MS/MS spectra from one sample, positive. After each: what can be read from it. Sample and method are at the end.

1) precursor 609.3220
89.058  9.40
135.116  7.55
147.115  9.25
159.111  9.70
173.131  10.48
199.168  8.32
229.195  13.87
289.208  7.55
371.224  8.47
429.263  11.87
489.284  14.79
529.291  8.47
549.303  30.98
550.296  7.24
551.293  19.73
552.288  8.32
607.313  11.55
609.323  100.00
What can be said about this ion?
Unknown. Retention 6.1 min.

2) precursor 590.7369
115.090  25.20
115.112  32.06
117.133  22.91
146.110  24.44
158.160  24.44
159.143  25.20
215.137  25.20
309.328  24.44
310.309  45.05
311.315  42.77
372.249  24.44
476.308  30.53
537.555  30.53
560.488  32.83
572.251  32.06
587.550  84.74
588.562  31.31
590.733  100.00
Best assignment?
Small ions: 115.112 C7H15O+. Retention 8.9 min.

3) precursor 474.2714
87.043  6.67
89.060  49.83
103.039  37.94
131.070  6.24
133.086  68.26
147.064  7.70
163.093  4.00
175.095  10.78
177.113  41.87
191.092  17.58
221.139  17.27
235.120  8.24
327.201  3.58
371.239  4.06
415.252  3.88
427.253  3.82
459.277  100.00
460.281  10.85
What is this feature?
Small ions: 103.039 C4H7O3+, 89.060 C4H9O2+, 87.043 C4H7O2+. Commonly read as 89.060 (polyethylene glycol unit), though other structures fit. Retention 2.9 min.

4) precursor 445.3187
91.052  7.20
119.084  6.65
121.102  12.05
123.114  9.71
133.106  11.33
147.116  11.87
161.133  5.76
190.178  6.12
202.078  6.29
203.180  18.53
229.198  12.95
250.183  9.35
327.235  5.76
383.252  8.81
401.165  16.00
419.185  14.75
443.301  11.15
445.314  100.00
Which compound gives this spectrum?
Small ions: 147.116 C11H15+, 121.102 C9H13+. Retention 5.8 min.

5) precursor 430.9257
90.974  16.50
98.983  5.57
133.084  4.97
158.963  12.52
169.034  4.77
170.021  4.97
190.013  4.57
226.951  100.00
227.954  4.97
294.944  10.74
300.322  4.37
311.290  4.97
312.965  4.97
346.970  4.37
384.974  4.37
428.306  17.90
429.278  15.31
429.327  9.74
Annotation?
Reads as inorganic or metal-containing ion. Estimated probability 0.80. Retention 10.3 min.

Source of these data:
Organism or sample type: Homo sapiens
Acquired on: maXis impact HD
Method: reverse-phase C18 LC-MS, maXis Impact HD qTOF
Extract: 90% ethanol-water
Material: stool (fecal swab)
Title: American Gut Phase 1 - Metabolomics
